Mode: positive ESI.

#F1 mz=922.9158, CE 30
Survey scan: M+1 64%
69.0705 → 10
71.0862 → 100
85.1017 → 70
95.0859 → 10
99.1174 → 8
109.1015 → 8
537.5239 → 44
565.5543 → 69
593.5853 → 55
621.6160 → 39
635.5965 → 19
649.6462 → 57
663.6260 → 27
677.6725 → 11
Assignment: Small ions: 109.1015 C8H13+, 99.1174 C7H15+, 95.0859 C7H11+, 85.1017 C6H13+, 69.0705 C5H9+. No formula scored well. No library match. Retention time: 19.3 min.

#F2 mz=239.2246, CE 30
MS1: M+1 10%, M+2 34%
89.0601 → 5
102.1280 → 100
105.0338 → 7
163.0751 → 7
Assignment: Small ions: 102.1280 C6H16N+. No formula scored well. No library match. Retention time: 19.3 min.

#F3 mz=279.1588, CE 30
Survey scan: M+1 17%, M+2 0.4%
57.0707 → 24 "C4H9+"
149.0232 → 100 "C8H5O3+ (loss of C8H18O)"
Assignment: C16H23O4+; most likely C16H22O4 as [M+H]+. No structure assigned. Retention time: 19.3 min.
Chance of each structure for C16H22O4 [M+H]+: 0.30 Dibutyl phthalate, CCCCOC(=O)c1ccccc1C(=O)OCCCC; 0.11 Diisobutyl phthalate, CC(C)COC(=O)c1ccccc1C(=O)OCC(C)C; 0.59 none of these

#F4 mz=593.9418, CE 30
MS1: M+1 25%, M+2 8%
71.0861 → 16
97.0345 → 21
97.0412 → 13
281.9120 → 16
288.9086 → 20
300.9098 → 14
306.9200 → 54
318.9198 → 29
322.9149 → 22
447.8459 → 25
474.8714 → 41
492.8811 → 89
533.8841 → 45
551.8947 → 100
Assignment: Likely inorganic or metal-containing ion. Retention time: 19.3 min.

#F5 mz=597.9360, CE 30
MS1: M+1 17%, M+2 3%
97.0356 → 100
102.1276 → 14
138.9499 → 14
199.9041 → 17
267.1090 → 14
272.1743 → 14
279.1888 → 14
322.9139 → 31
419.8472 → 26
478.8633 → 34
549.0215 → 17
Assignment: Likely inorganic or metal-containing ion. A better scan would help confirm this. Retention time: 19.4 min.

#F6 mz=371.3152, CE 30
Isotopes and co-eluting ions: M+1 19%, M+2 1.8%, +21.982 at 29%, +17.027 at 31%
55.0550 → 8 "C4H7+"
57.0705 → 19 "C4H9+"
67.0549 → 9 "C5H7+"
71.0861 → 26 "C5H11+"
83.0499 → 9 "C5H7O+"
97.0366 → 13
101.0601 → 61 "C5H9O2+"
105.0335 → 18 "C7H5O+"
109.1014 → 43 "C8H13+"
110.1046 → 21
111.0443 → 72 "C6H7O2+"
123.0437 → 12 "C7H7O2+"
129.0546 → 100 "C6H9O3+"
147.0650 → 83 "C6H11O4+"
Assignment: [M+H]+ of C22H42O4; best candidate, uncertain: Di(2-ethylhexyl) adipate, CCCCC(CC)COC(=O)CCCCC(=O)OCC(CC)CCCC. Retention time: 19.4 min.
Chance of each structure for C22H42O4 [M+H]+: 0.70 Di(2-ethylhexyl) adipate, CCCCC(CC)COC(=O)CCCCC(=O)OCC(CC)CCCC; 0.30 none of these

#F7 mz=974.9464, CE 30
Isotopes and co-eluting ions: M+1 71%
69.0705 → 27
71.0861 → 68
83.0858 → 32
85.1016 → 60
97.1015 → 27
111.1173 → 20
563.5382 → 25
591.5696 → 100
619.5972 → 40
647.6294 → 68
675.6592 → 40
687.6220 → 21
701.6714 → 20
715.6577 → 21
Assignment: Composition C63H124NO5+; not identified further. Retention time: 19.4 min.

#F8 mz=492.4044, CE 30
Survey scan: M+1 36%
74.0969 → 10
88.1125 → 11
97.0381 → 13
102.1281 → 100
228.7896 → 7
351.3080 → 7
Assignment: Ion formula probably C30H54NO4+. Retention time: 19.4 min.

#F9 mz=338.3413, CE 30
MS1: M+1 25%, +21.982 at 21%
57.0707 → 26 "C4H9+"
69.0705 → 31 "C5H9+"
71.0862 → 19 "C5H11+"
81.0705 → 24 "C6H9+"
83.0861 → 40 "C6H11+"
95.0859 → 19 "C7H11+"
97.1016 → 33 "C7H13+"
109.1013 → 14 "C8H13+"
111.1169 → 17 "C8H15+"
114.0916 → 16 "C6H12NO+"
135.1169 → 16 "C10H15+"
303.3042 → 24
321.3142 → 34
338.3409 → 100 "C22H44NO+ precursor"
Assignment: C22H44NO+; most likely C22H43NO as [M+H]+. No structure assigned. Class: Fatty Acyls. Retention time: 19.4 min.

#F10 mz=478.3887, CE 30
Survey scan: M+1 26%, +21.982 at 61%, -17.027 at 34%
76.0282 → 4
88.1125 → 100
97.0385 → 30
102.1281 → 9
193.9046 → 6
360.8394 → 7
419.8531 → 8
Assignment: Small ions: 102.1281 C6H16N+, 88.1125 C5H14N+. No formula scored well. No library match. Retention time: 19.4 min.

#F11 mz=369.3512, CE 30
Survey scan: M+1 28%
71.9019 → 25
81.0704 → 28 "C6H9+"
83.0860 → 12 "C6H11+"
93.0701 → 11 "C7H9+"
95.0858 → 28 "C7H11+"
109.1012 → 38 "C8H13+"
119.0859 → 10 "C9H11+"
121.1013 → 11 "C9H13+"
135.1165 → 24 "C10H15+"
147.1165 → 36 "C11H15+"
149.1323 → 15 "C11H17+"
161.1324 → 37 "C12H17+"
175.1480 → 13 "C13H19+ (loss of C14H26)"
369.3504 → 100 "C27H45+ precursor"
Assignment: Tentatively 5-beta-cholestan-3-beta,6-beta-diol, CC(C)CCCC(C)C1CCC2C3CC(O)C4CC(O)CCC4(C)C3CCC12C or a related isomer (C27H48O2, [M+H-2H2O]+). Retention time: 19.4 min.

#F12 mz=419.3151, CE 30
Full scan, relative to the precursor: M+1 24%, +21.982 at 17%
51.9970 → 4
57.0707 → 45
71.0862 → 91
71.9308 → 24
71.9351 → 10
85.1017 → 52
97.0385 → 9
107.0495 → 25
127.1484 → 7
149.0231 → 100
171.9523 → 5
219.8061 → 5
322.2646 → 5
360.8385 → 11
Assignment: Small ions: 127.1484 C9H19+, 107.0495 C7H7O+, 85.1017 C6H13+, 71.0862 C5H11+. No formula scored well. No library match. Retention time: 19.4 min.

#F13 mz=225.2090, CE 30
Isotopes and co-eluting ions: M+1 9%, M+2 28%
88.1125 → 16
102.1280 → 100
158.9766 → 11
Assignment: Small ions: 102.1280 C6H16N+, 88.1125 C5H14N+. No formula scored well. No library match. Retention time: 19.5 min.

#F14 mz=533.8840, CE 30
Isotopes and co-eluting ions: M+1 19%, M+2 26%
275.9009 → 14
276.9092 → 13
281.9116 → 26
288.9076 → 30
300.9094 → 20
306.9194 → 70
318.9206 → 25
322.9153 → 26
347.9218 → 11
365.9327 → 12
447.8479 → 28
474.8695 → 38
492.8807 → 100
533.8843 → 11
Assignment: Likely inorganic or metal-containing ion. Retention time: 19.5 min.

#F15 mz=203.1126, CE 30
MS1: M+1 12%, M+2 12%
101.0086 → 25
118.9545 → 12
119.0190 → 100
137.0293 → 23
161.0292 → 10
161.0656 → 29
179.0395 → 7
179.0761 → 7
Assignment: Reads as magnesium adduct ion (MgC8H19O4+). Retention time: 19.5 min.

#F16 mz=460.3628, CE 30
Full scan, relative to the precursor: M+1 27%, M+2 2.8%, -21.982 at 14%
57.0706 → 10 "C4H9+"
71.0861 → 15 "C5H11+"
72.9650 → 7
88.1124 → 15
95.0857 → 11 "C7H11+"
97.0375 → 17
101.8952 → 7
102.1277 → 12
159.0649 → 100 "C7H11O4+"
278.3122 → 9
339.3551 → 8
372.3130 → 7
383.3143 → 82
Assignment: Ion formula probably C25H50NO6+. Retention time: 19.5 min.

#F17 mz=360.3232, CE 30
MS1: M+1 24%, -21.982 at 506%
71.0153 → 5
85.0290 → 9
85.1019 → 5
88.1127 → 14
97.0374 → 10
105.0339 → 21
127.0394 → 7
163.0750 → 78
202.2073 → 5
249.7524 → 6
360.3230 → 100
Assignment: Composition C22H43NNaO+; not identified further. Another ion of the same compound would help confirm this. Retention time: 19.5 min.

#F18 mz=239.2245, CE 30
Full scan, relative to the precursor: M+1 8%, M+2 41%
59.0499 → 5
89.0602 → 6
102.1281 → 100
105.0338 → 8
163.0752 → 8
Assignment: Small ions: 102.1281 C6H16N+. No formula scored well. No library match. Retention time: 19.5 min.

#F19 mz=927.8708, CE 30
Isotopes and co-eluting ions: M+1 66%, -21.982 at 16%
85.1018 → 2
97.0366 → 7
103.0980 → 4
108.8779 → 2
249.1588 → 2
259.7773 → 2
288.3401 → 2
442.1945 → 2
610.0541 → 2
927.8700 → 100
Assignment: Small ions: 103.0980 C3H11N4+, 85.1018 C6H13+. No formula scored well. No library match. Retention time: 19.5 min.

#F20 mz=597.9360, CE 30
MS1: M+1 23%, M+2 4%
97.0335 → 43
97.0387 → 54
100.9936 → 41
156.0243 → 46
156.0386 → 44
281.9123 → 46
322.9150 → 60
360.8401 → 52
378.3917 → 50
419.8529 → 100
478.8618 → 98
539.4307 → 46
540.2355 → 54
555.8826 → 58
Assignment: Likely inorganic or metal-containing ion. A better scan would help confirm this. Retention time: 19.5 min.

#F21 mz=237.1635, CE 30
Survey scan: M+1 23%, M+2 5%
91.0548 → 8 "C7H7+ (loss of C11H14)"
107.0857 → 5 "C8H11+ (loss of C10H10)"
131.0854 → 100 "C10H11+ (loss of C8H10)"
134.9583 → 6
152.9690 → 14
174.9902 → 5
193.0001 → 11
207.1168 → 5 "C16H15+ (loss of C2H6)"
222.1401 → 7
237.1634 → 40 "C18H21+ precursor"
Assignment: Ion formula probably C18H21+. Retention time: 19.6 min.
Chance of each structure for C18H22O [M+H-H2O]+: 0.21 1,1-bis(3,5-dimethylphenyl)ethanol, Cc1cc(C)cc(C(C)(O)c2cc(C)cc(C)c2)c1; 0.04 1,1-bis(2,5-dimethylphenyl)ethanol, Cc1ccc(C)c(C(C)(O)c2cc(C)ccc2C)c1; 0.04 1,1-bis(2,6-dimethylphenyl)ethanol, Cc1cccc(C)c1C(C)(O)c1c(C)cccc1C; 0.71 none of these

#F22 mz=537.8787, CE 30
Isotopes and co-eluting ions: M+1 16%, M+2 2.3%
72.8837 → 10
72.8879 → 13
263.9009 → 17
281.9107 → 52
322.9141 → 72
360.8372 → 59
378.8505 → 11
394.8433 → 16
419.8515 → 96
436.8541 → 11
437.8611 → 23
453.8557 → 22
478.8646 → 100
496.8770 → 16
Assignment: Likely inorganic or metal-containing ion. Retention time: 19.6 min.

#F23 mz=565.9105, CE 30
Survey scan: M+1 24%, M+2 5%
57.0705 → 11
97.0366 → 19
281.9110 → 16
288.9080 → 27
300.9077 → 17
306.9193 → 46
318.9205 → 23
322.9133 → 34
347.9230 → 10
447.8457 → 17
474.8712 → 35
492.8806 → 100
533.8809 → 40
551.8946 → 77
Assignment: Likely inorganic or metal-containing ion. Retention time: 19.6 min.

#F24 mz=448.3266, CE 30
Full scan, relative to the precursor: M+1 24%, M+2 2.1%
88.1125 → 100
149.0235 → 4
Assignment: Small ions: 88.1125 C5H14N+. Formula candidates: C23H46NO7+, score 0.86. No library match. Retention time: 19.6 min.

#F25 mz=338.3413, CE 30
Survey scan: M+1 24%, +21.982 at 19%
57.0707 → 27 "C4H9+"
69.0706 → 30 "C5H9+"
71.0862 → 20 "C5H11+"
81.0704 → 20 "C6H9+"
83.0860 → 37 "C6H11+"
95.0859 → 22 "C7H11+"
97.1016 → 34 "C7H13+"
109.1014 → 14 "C8H13+"
111.1171 → 16 "C8H15+"
114.0916 → 13 "C6H12NO+"
135.1170 → 18 "C10H15+"
303.3040 → 24
321.3151 → 33 "C22H41O+ (loss of NH3)"
338.3411 → 100 "C22H44NO+ precursor"
Assignment: Likely the lipid FA 22:1 amide (C22H43NO, [M+H]+). Retention time: 19.6 min.

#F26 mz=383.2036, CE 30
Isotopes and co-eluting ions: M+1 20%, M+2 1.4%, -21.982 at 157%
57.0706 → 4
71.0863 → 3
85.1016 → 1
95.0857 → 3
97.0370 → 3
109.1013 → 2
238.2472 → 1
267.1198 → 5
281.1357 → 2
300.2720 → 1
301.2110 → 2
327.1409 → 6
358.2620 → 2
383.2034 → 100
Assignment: Composition C18H32NaO7+; not identified further. Retention time: 19.6 min.

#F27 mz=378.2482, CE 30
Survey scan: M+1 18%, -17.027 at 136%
71.9354 → 13
71.9398 → 8
88.1125 → 12
97.0372 → 8
102.1282 → 7
129.0182 → 94 "C5H5O4+"
157.0135 → 6 "C6H5O5+"
185.0805 → 100 "C9H13O4+ (loss of C9H23NO3)"
259.1532 → 24
Assignment: [M+NH4]+ of C18H32O7; probably Tributyl citrate, CCCCOC(=O)CC(O)(CC(=O)OCCCC)C(=O)OCCCC or a near isomer. Class: Carboxylic acids and derivatives. Retention time: 19.6 min.
Chance of each structure for C18H32O7 [M+NH4]+: 0.35 Tributyl citrate, CCCCOC(=O)CC(O)(CC(=O)OCCCC)C(=O)OCCCC; 0.05 tris(2-methylpropyl) 2-hydroxypropane-1,2,3-tricarboxylate, CC(C)COC(=O)CC(O)(CC(=O)OCC(C)C)C(=O)OCC(C)C; 0.03 dibutyl 2-(1-butylperoxyethenyl)-2-hydroxybutanedioate, C=C(OOCCCC)C(O)(CC(=O)OCCCC)C(=O)OCCCC; 0.57 none of these

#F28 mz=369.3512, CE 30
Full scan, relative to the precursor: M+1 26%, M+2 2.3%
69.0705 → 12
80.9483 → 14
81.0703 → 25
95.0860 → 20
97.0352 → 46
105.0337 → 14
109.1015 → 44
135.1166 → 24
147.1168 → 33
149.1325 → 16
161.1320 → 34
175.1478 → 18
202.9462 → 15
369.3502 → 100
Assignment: Small ions: 149.1325 C11H17+, 147.1168 C11H15+, 109.1015 C8H13+, 95.0860 C7H11+, 81.0703 C6H9+, 69.0705 C5H9+. No formula scored well. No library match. Retention time: 19.6 min.

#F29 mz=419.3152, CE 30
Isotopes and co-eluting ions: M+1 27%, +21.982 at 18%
57.0707 → 42 "C4H9+"
59.0611 → 5
71.0862 → 80 "C5H11+"
71.9281 → 6
71.9324 → 21
85.1017 → 46 "C6H13+"
97.0336 → 5
97.0393 → 9
107.0493 → 31 "C7H7O+"
127.1484 → 5 "C9H19+"
149.0231 → 100 "C8H5O3+"
167.0335 → 8 "C8H7O4+"
360.8372 → 6
Assignment: C26H43O4+; most likely C26H42O4 as [M+H]+. No structure assigned. Class: Benzene and substituted derivatives. Retention time: 19.6 min.
Chance of each structure for C26H42O4 [M+H]+: 0.30 Diisononyl phthalate, CC(C)CCCCCCOC(=O)c1ccccc1C(=O)OCCCCCCC(C)C; 0.05 Bis(3,5,5-trimethylhexyl) phthalate, CC(CCOC(=O)c1ccccc1C(=O)OCCC(C)CC(C)(C)C)CC(C)(C)C; 0.03 bis(2,4-dimethylheptyl) benzene-1,2-dicarboxylate, CCCC(C)CC(C)COC(=O)c1ccccc1C(=O)OCC(C)CC(C)CCC; 0.62 none of these

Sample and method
Species: Mus musculus
MS platform: Thermo Q Exactive Plus Orbitrap
Study design: Mouse N2A cells lacking Piezo1 were transfected with an empty tdTomato vector (mock), TMEM120A or TMEM120B. Lipid profiles were compared to test whether TMEM120A changes cellular lipid content, which could explain its inhibition of PIEZO2 channels.
Sample metadata: strain: N2A Piezo1 knockout cell line; method: positive ionization, reversed phase lipidomics; material: Neuro2A cells; time: 48 hours after transfection; chromatography: Reversed phase; Agilent InfinityLab Poroshell 120 EC-C18 (100 x 3mm,2.7um)
Project: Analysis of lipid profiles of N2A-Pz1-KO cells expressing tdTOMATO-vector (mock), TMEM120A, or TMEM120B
